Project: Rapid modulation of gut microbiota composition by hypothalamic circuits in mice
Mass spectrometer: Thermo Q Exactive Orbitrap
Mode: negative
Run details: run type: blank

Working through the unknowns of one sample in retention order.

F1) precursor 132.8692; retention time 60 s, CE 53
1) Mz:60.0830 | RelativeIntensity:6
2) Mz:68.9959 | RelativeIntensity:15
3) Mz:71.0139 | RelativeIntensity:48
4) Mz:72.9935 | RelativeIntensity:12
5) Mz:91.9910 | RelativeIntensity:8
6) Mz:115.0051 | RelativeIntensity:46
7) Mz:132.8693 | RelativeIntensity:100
Not annotated. The spectrum may be mixed.

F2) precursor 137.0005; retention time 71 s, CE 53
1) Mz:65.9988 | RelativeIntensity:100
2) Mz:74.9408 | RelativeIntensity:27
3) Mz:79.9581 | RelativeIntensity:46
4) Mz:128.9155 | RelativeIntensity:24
Likely inorganic or metal-containing ion. The spectrum may be mixed.

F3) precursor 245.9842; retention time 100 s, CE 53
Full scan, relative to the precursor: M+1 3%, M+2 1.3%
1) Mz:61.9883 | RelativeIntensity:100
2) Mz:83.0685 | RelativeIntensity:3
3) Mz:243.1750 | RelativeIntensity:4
Tentative formulas, best first: C4H9NO7PS- 0.65.

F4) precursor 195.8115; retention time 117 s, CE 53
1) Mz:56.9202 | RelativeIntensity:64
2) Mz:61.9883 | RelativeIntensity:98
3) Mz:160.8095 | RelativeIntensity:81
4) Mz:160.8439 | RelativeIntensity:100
Likely inorganic or metal-containing ion.

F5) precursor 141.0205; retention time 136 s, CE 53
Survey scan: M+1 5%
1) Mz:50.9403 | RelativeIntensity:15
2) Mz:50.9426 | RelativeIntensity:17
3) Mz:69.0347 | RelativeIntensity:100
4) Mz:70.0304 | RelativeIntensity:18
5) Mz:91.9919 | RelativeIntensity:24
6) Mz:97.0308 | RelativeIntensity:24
Precursor loses CO2 to 97.0308.

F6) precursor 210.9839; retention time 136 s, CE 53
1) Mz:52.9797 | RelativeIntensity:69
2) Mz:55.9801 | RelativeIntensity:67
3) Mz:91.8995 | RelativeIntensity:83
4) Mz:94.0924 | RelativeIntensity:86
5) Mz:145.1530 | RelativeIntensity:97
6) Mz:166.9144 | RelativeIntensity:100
Likely inorganic or metal-containing ion.

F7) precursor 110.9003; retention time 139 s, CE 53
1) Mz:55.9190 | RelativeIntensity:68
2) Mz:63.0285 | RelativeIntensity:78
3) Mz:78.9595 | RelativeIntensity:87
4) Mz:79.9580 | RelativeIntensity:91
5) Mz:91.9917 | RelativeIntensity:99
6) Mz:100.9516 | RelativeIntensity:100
Likely inorganic or metal-containing ion.

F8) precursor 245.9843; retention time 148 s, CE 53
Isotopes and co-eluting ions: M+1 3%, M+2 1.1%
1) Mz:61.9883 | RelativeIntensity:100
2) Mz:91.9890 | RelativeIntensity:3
Tentative formulas, best first: C4H9NO7PS- 0.59.

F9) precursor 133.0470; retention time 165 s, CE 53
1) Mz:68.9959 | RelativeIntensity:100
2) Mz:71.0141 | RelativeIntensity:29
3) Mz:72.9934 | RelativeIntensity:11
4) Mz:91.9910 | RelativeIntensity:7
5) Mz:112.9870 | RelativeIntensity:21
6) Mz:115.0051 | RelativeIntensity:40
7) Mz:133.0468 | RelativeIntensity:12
Unassigned. The spectrum may be mixed.

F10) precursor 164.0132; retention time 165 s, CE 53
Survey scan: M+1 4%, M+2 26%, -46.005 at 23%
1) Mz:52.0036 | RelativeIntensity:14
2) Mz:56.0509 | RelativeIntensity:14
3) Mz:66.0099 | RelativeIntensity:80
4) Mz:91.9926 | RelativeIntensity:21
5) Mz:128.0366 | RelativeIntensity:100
Precursor loses HCl to 128.0366.

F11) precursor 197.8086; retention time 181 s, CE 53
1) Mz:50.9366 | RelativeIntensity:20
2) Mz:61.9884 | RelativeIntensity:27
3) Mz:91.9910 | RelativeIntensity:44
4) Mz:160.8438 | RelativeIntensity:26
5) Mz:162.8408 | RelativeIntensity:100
Likely inorganic or metal-containing ion.

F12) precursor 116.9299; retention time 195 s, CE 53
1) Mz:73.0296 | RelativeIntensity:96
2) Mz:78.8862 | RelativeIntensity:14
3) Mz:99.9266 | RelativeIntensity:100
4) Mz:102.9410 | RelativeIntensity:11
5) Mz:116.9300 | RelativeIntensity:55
Likely inorganic or metal-containing ion. The spectrum may be mixed.

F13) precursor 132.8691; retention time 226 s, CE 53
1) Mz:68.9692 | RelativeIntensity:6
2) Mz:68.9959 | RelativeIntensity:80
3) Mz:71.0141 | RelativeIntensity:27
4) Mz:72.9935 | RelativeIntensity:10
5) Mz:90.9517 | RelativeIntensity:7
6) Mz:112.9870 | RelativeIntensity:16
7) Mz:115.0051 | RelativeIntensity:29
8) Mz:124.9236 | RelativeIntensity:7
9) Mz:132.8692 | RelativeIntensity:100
Unknown. The spectrum may be mixed.

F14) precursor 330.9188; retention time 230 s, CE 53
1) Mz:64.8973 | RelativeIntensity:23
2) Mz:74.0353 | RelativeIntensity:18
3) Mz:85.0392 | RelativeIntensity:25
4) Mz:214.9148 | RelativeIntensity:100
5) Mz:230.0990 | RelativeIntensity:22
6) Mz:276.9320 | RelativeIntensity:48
Likely inorganic or metal-containing ion.

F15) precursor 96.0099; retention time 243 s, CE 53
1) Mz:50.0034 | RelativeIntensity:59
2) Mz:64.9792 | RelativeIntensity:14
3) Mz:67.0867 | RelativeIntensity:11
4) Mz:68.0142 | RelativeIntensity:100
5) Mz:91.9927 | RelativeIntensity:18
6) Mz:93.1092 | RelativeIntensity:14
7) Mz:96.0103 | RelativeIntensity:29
Precursor loses CO to 68.0142, CH2O2 to 50.0034.

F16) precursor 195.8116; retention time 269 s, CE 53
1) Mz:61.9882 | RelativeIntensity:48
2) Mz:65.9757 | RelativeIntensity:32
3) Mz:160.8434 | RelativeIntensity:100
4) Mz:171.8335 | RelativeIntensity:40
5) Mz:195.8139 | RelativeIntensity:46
Likely inorganic or metal-containing ion.

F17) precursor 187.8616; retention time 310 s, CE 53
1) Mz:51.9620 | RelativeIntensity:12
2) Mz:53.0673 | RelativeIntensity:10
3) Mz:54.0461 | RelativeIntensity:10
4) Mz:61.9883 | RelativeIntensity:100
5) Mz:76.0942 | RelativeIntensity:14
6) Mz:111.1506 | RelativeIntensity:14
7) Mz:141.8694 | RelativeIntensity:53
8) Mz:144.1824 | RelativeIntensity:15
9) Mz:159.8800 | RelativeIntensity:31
Likely inorganic or metal-containing ion.

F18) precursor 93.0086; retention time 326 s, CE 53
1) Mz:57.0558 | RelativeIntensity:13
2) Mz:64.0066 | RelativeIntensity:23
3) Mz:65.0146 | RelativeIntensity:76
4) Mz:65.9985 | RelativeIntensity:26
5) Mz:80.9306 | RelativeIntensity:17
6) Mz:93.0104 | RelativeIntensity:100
Precursor loses HCN to 65.9985, CO to 65.0146.

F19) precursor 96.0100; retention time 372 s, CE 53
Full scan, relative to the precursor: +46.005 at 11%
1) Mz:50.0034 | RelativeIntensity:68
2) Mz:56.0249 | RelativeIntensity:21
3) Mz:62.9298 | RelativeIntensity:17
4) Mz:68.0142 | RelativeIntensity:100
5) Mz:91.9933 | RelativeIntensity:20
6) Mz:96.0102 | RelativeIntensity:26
Precursor loses CO to 68.0142, CH2O2 to 50.0034.

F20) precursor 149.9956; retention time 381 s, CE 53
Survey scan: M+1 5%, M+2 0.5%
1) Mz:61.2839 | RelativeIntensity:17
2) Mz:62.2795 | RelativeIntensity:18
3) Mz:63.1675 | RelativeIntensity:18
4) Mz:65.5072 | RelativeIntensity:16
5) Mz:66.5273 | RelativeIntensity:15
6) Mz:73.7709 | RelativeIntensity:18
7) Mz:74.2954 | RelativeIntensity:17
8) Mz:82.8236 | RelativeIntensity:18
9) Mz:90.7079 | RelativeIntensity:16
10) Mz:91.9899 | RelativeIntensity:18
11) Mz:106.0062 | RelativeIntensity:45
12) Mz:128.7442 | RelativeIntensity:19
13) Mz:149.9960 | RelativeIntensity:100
Best ion formula, uncertain: C3H5NO4P-. Some main peaks are unassigned, so the spectrum may be mixed.

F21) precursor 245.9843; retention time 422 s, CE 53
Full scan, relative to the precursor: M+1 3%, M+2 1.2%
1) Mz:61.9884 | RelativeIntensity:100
Tentative formulas, best first: C4H9NO7PS- 0.19.

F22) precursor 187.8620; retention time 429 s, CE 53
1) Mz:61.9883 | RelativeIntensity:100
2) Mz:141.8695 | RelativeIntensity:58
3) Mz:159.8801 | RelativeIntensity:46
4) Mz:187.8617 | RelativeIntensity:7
Likely inorganic or metal-containing ion.

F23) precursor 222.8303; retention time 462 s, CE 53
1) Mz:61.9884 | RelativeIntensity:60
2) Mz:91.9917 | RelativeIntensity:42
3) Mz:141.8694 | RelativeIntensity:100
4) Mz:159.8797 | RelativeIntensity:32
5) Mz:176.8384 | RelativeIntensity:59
Likely inorganic or metal-containing ion.

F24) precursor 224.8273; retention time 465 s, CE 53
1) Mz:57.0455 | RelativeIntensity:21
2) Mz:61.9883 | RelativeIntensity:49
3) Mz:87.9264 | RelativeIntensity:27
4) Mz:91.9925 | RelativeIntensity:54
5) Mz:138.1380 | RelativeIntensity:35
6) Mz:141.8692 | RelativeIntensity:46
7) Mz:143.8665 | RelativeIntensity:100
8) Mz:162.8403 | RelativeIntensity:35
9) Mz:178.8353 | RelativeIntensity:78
Likely inorganic or metal-containing ion.

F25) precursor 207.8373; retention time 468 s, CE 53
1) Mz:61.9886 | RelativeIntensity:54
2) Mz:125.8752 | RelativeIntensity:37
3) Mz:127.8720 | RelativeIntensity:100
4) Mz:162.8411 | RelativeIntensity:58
Likely inorganic or metal-containing ion.

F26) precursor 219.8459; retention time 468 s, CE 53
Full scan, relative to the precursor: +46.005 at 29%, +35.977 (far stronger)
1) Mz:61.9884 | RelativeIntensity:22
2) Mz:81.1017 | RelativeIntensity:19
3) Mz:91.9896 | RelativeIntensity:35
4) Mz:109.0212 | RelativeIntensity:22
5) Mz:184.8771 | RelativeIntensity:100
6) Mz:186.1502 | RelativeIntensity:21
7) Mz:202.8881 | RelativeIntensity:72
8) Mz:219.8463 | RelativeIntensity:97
Likely inorganic or metal-containing ion.

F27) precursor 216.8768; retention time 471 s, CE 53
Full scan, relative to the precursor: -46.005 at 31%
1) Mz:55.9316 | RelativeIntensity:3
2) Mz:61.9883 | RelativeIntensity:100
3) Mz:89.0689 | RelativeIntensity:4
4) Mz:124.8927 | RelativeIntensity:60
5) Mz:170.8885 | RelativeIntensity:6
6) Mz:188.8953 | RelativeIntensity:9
Likely inorganic or metal-containing ion.

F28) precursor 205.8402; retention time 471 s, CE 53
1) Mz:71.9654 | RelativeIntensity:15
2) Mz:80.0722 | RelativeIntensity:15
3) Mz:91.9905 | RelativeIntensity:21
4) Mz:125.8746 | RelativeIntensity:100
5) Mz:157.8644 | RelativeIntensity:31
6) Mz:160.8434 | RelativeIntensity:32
Likely inorganic or metal-containing ion.

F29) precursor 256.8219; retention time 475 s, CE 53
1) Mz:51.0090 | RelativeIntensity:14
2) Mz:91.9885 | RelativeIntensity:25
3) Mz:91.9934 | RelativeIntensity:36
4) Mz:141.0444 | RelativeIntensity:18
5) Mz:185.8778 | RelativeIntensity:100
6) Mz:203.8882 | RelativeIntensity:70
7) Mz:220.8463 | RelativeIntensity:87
Likely inorganic or metal-containing ion.
